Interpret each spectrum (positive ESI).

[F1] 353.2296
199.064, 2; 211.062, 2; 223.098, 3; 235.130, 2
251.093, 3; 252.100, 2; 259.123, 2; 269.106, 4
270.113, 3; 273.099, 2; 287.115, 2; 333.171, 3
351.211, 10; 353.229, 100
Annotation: Ion formula C18H34NaO5+; adduct and structure open. This scan alone may not settle the call. Eluted at 5.3 min.

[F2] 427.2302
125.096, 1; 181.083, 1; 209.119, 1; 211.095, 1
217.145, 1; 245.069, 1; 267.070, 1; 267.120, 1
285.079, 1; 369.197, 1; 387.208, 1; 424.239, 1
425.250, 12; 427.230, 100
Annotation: Best ion formula, uncertain: C20H36NaO8+. Another ion of the same compound would help confirm this. Eluted at 5.3 min.

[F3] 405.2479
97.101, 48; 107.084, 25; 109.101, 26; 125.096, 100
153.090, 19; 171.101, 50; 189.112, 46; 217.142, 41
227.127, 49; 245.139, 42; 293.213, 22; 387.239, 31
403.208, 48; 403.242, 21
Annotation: Best ion formula, uncertain: C20H37O8+. Eluted at 5.3 min.
Assigned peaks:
- 387.239 C20H35O7+ loss of H2O
- 245.139 C12H21O5+
- 227.127 C12H19O4+
- 189.112 C9H17O4+
- 171.101 C9H15O3+
- 125.096 C8H13O+
- 109.101 C8H13+
- 97.101 C7H13+

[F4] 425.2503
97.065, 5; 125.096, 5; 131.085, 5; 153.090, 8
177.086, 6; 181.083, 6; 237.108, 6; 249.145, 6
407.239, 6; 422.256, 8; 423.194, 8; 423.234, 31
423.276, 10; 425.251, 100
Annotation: Neutral losses: H2O to 407.239. By mass alone: 131.085 C10H11+, 125.096 C8H13O+, 97.065 C6H9O+. Formula: undetermined. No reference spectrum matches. Eluted at 5.3 min.

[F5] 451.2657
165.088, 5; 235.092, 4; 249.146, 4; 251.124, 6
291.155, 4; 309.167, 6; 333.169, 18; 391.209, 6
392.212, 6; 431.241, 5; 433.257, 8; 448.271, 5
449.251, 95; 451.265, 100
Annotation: Best ion formula, uncertain: C23H40NaO7+. This scan alone may not settle the call. Eluted at 5.3 min.

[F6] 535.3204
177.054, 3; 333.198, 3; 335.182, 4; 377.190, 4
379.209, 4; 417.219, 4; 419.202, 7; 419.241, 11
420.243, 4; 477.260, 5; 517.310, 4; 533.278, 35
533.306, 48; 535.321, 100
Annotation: Formula: undetermined. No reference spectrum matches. Eluted at 5.3 min.

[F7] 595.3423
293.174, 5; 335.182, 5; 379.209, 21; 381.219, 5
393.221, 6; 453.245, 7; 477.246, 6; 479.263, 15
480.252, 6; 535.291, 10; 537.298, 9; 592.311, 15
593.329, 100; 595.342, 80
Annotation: Best ion formula, uncertain: C30H52NaO10+. Eluted at 5.3 min.

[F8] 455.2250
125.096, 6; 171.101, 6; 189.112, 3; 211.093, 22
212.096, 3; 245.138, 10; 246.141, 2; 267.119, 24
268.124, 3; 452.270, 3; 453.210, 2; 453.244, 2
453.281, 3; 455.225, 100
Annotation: Best ion formula, uncertain: C21H36NaO9+. Eluted at 5.4 min.
Assigned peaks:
- 455.225 C21H36NaO9+ (precursor)
- 267.119 C12H20NaO5+
- 245.138 C12H21O5+
- 211.093 C9H16NaO4+
- 189.112 C9H17O4+
- 171.101 C9H15O3+
- 125.096 C8H13O+

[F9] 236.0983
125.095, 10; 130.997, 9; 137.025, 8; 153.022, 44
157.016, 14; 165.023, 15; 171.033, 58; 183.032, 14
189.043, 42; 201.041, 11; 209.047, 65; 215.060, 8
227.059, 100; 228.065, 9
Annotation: Likely calcium adduct ion: CaC8H22NO2S+. Eluted at 5.4 min.

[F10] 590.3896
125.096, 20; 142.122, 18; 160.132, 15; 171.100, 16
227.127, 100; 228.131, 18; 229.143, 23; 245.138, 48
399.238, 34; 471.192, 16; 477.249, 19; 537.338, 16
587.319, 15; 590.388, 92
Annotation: By mass alone: 142.122 C8H16NO+, 125.096 C8H13O+. Formula: undetermined. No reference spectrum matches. Eluted at 5.4 min.

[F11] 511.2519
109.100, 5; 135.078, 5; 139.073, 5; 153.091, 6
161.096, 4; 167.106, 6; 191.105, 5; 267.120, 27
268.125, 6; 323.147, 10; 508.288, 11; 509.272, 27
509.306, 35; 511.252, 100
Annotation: Best ion formula, uncertain: C24H40NaO10+. This scan alone may not settle the call. Eluted at 5.5 min.

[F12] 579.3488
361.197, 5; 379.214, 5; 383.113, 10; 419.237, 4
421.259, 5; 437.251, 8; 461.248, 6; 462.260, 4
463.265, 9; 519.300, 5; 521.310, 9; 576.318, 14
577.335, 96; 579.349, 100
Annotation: Formula: undetermined. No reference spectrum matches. Eluted at 5.5 min.

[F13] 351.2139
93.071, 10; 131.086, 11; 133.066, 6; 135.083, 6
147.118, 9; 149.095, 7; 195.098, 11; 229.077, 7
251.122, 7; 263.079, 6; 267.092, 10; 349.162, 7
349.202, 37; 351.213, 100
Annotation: Best ion formula, uncertain: C18H32NaO5+. Another ion of the same compound would help confirm this. Eluted at 5.5 min.

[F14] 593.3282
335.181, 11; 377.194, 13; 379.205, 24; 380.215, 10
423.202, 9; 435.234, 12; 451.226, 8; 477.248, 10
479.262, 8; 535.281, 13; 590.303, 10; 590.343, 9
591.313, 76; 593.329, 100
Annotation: Likely formula C30H50O10 ([M+Na]+, ion C30H50NaO10+). Eluted at 5.6 min.

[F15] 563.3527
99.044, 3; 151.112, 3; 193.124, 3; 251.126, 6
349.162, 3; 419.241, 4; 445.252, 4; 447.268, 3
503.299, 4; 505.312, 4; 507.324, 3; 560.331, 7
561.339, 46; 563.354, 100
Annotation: Best ion formula, uncertain: C30H52NaO8+. This scan alone may not settle the call. Eluted at 5.6 min.

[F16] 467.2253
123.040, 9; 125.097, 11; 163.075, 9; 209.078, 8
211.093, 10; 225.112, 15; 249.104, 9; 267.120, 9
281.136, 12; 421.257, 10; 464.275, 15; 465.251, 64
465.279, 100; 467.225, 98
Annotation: Formula: undetermined. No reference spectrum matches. Eluted at 5.6 min.

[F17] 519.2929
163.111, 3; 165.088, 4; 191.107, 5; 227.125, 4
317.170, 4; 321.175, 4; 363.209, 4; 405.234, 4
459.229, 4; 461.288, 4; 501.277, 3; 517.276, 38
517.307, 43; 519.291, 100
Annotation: Best ion formula, uncertain: C27H44NaO8+. This scan alone may not settle the call. Eluted at 5.6 min.

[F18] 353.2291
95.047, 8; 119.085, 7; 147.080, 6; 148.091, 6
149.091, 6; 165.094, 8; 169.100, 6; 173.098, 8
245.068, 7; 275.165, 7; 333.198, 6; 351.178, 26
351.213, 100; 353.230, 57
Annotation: Best ion formula, uncertain: C18H34NaO5+. This scan alone may not settle the call. Eluted at 5.6 min.

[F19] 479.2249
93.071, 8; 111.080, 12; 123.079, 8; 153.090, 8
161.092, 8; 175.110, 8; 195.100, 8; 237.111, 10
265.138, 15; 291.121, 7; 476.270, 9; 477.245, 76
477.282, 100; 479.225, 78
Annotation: By mass alone: 161.092 C6H13N2O3+. Formula: undetermined. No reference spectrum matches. Eluted at 5.7 min.

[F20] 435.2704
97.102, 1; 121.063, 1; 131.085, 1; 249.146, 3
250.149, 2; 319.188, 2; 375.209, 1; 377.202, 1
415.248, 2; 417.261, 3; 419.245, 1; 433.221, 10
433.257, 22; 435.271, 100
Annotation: Best ion formula, uncertain: C23H40NaO6+. Eluted at 5.7 min.

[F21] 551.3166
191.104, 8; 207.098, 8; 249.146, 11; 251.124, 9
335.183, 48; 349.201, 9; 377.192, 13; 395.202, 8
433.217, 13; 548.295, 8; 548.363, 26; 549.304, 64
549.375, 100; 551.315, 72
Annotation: Best ion formula, uncertain: C28H48NaO9+. Eluted at 5.7 min.

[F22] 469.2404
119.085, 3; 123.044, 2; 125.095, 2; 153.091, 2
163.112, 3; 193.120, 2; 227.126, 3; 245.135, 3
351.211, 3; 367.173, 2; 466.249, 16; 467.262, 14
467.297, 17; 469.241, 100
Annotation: Ion formula C22H38NaO9+; adduct and structure open. This scan alone may not settle the call. Eluted at 5.7 min.

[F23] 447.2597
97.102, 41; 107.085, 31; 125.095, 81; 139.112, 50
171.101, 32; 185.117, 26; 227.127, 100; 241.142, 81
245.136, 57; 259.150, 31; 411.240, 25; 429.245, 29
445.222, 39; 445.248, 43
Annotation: Best ion formula, uncertain: C22H39O9+. Eluted at 5.7 min.
Assigned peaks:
- 241.142 C13H21O4+
- 227.127 C12H19O4+
- 185.117 C10H17O3+
- 171.101 C9H15O3+
- 139.112 C9H15O+
- 125.095 C8H13O+
- 107.085 C8H11+
- 97.102 C7H13+

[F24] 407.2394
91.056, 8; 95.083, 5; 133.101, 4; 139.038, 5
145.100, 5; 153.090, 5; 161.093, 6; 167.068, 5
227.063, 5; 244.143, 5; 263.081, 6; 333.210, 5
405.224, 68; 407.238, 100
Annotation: Best ion formula, uncertain: C21H36NaO6+. Eluted at 5.7 min.

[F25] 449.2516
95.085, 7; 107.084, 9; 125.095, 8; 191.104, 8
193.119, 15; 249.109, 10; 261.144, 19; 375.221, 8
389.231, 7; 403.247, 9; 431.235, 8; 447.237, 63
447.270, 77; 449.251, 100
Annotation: Neutral losses: CH2O2 to 403.247. By mass alone: 95.085 C7H11+. Formula: undetermined. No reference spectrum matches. Eluted at 5.7 min.

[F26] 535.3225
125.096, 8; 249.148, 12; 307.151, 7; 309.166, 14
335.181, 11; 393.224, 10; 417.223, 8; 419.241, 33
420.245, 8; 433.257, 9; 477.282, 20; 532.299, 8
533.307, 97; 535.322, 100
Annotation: By mass alone: 125.096 C8H13O+. Formula: undetermined. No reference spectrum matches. Eluted at 5.8 min.

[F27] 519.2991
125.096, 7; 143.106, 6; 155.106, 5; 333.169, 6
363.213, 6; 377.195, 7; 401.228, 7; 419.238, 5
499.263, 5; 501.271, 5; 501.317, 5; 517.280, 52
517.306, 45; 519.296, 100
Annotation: By mass alone: 125.096 C8H13O+. Formula: undetermined. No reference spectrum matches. Eluted at 5.8 min.

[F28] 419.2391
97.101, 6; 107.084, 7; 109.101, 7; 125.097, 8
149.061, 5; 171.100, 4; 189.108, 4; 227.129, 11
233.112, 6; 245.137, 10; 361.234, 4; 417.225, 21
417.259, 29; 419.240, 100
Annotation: Best ion formula, uncertain: C22H36NaO6+. This scan alone may not settle the call. Eluted at 5.8 min.

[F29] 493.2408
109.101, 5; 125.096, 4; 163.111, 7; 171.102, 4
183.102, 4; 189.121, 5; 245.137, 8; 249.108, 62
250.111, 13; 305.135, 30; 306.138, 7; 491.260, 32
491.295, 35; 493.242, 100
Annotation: Likely formula C24H38O9 ([M+Na]+, ion C24H38NaO9+). This scan alone may not settle the call. Eluted at 5.8 min.
Assigned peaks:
- 493.242 C24H38NaO9+ (precursor)
- 305.135 C15H22NaO5+
- 249.108 C12H18NaO4+
- 245.137 C12H21O5+
- 183.102 C10H15O3+
- 171.102 C9H15O3+
- 163.111 C11H15O+
- 125.096 C8H13O+
- 109.101 C8H13+

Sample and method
Organism or sample type: Homo sapiens
Acquired on: maXis
Study design: Human fecal samples analysed by untargeted LC-MS metabolomics.
Preparation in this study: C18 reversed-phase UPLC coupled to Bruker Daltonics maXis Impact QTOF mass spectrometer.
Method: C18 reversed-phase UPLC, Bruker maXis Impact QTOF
Material: feces
Project: ONR - Human- QTOF
Keywords: human, fecal
